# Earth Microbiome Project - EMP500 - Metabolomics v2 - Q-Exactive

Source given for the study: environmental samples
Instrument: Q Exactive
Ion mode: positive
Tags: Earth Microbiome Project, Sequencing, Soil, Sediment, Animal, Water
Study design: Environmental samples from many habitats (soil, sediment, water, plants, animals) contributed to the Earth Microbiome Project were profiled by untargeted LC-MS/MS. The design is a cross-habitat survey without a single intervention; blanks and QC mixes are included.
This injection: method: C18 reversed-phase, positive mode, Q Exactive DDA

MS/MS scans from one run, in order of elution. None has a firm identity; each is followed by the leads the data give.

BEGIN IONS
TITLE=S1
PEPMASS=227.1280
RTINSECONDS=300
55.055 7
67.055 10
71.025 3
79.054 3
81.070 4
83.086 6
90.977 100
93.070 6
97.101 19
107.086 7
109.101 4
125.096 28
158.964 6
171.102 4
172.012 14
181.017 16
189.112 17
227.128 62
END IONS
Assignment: Composition C12H19O4+; not identified further. Much of the strong signal is not assigned to this ion.

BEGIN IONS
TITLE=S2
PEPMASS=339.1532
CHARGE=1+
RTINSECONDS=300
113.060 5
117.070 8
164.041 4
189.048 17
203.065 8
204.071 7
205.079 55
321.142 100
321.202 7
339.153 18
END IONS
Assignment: Tentative composition C20H23N2OS+. Confidence 0.54.
Peaks:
339.153 = precursor
321.142 = C20H21N2S+ loss of H2O
205.079 = C11H13N2S+
189.048 = C10H9N2S+
117.070 = C9H9+

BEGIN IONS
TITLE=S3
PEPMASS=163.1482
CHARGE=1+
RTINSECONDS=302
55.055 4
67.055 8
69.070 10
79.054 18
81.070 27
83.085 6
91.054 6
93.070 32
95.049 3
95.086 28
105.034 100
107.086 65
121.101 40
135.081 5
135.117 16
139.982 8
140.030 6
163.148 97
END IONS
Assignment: Composition C12H19+; not identified further. Confidence 0.99.
Peaks:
163.148 = precursor
135.117 = C10H15+ loss of C2H4
121.101 = C9H13+ loss of C3H6
107.086 = C8H11+ loss of C4H8
95.086 = C7H11+ loss of C5H8
93.070 = C7H9+ loss of C5H10
91.054 = C7H7+ loss of C5H12
83.085 = C6H11+ loss of C6H8
81.070 = C6H9+ loss of C6H10
79.054 = C6H7+ loss of C6H12
69.070 = C5H9+ loss of C7H10
67.055 = C5H7+ loss of C7H12

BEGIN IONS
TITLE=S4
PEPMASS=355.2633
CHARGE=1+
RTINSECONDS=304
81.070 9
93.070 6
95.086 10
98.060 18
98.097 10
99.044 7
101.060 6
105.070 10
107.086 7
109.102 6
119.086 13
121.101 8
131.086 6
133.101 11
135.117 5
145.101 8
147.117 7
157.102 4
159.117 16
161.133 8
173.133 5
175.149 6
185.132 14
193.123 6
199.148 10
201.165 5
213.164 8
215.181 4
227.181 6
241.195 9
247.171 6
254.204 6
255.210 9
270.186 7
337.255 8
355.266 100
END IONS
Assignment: By mass alone: 161.133 C12H17+, 159.117 C12H15+, 145.101 C11H13+, 135.117 C10H15+, 133.101 C10H13+, 131.086 C10H11+, 121.101 C9H13+, 119.086 C9H11+, 109.102 C8H13+, 107.086 C8H11+, 105.070 C8H9+, 99.044 C5H7O2+, 98.097 C6H12N+, 98.060 C5H8NO+, 95.086 C7H11+, 93.070 C7H9+, 81.070 C6H9+.

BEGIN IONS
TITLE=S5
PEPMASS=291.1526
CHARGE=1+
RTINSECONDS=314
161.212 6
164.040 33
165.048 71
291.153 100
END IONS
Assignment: C16H23N2OS+; most likely C16H22N2OS as [M+H]+. No structure assigned. Confidence 0.85.
Peaks:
291.153 = precursor
165.048 = C8H9N2S+
164.040 = C8H8N2S+•

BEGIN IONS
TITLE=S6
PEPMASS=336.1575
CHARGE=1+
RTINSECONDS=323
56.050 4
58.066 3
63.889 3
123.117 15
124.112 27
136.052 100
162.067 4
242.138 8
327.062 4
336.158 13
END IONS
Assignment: Tentative composition C15H27ClNO5+. Confidence 0.50.
Peaks:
336.158 = precursor
242.138 = C12H20NO4+ loss of C3H7ClO
136.052 = C5H11ClNO+
124.112 = C8H14N+
123.117 = C9H15+
56.050 = C3H6N+
Chance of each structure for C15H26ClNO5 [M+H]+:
CC1(C)CC(OC(=O)CCC(=O)O)CC(C)(C)N1OCCCl (in silico): 0.15
not listed: 0.85

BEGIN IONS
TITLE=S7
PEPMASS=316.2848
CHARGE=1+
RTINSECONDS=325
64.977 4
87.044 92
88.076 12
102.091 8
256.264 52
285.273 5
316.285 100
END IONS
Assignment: Tentatively 2-[dodecyl(2-hydroxyethyl)amino]ethyl acetate, CCCCCCCCCCCCN(CCO)CCOC(C)=O or a related isomer (C18H37NO3, [M+H]+). Confidence 0.51.
Peaks:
316.285 = precursor
256.264 = C16H34NO+ loss of C2H4O2
102.091 = C5H12NO+
88.076 = C4H10NO+
87.044 = C4H7O2+
Chance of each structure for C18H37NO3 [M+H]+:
2-[dodecyl(2-hydroxyethyl)amino]ethyl acetate, CCCCCCCCCCCCN(CCO)CCOC(C)=O: 0.35
not listed: 0.65

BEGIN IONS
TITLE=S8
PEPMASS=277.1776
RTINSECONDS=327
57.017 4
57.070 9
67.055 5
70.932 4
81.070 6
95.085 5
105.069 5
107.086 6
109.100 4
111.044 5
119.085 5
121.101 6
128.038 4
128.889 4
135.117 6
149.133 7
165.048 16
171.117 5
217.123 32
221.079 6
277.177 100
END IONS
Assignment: Composition C15H26NaO3+; not identified further. This ion alone may not settle the call. Confidence 0.90.
Peaks:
277.177 = precursor
171.117 = C13H15+
149.133 = C11H17+
135.117 = C10H15+
121.101 = C9H13+
119.085 = C9H11+
111.044 = C6H7O2+
109.100 = C8H13+
107.086 = C8H11+
105.069 = C8H9+
95.085 = C7H11+
81.070 = C6H9+
67.055 = C5H7+
57.070 = C4H9+

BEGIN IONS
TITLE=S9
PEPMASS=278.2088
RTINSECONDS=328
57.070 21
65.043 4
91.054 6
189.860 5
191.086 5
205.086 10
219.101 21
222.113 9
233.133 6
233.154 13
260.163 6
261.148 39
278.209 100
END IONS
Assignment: By mass alone: 57.070 C4H9+.

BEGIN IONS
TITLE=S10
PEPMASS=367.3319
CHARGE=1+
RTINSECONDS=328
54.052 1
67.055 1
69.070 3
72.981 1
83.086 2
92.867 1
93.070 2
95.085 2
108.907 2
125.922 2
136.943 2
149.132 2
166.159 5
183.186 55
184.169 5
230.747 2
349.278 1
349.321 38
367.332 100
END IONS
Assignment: [M+H]+ of C22H42N2O2, probably 1,13-diazacyclotetracosane-2,14-dione, O=C1CCCCCCCCCCNC(=O)CCCCCCCCCCN1. Confidence 0.76.
Peaks:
367.332 = precursor
349.321 = C22H41N2O+ loss of H2O
184.169 = C11H22NO+
183.186 = C11H23N2+
166.159 = C11H20N+
95.085 = C7H11+
83.086 = C6H11+
69.070 = C5H9+
Chance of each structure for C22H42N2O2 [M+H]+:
1,13-diazacyclotetracosane-2,14-dione, O=C1CCCCCCCCCCNC(=O)CCCCCCCCCCN1: 0.76
not listed: 0.24

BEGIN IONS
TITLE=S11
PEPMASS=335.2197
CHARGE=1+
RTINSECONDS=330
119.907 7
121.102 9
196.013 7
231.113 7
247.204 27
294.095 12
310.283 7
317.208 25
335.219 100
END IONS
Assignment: Tentative composition C18H32NaO4+. Confidence 0.76.
Peaks:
335.219 = precursor
317.208 = C18H30NaO3+ loss of H2O
247.204 = C15H28NaO+ loss of C3H4O3
121.102 = C9H13+

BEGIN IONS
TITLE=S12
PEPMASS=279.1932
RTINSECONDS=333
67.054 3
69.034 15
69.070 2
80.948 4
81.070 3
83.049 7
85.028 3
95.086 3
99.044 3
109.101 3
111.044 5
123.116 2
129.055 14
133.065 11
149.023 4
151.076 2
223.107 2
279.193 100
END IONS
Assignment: Tentative composition C15H28NaO3+. This ion alone may not settle the call. Confidence 0.59.
Peaks:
279.193 = precursor
129.055 = C6H9O3+
123.116 = C9H15+
111.044 = C6H7O2+
109.101 = C8H13+
99.044 = C5H7O2+
95.086 = C7H11+
85.028 = C4H5O2+
83.049 = C5H7O+
81.070 = C6H9+
69.070 = C5H9+
69.034 = C4H5O+
67.054 = C5H7+

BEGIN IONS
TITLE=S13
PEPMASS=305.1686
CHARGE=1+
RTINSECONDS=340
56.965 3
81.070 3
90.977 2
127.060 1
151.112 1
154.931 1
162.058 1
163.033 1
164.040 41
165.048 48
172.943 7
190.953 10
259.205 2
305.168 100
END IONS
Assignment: By mass alone: 81.070 C6H9+. Tentative formulas, best first: C17H25N2OS+ (score 0.12, explains 55%).

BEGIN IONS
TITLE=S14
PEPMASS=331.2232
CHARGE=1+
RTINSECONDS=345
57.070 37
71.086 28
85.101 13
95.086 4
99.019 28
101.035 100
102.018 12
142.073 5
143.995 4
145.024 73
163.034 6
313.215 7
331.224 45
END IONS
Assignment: Tentative composition C19H32NaO3+. This ion alone may not settle the call. Much of the strong signal is not assigned to this ion.

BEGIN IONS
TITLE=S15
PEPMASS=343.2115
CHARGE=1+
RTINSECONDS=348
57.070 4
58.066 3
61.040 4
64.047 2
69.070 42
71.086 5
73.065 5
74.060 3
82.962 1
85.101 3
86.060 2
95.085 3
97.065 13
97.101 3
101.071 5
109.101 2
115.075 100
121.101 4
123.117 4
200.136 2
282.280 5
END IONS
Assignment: Tentative composition C18H31O6+. This spectrum alone may not be enough to confirm it. Confidence 0.63.
Peaks:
115.075 = C6H11O2+
97.065 = C6H9O+
73.065 = C4H9O+
71.086 = C5H11+
69.070 = C5H9+
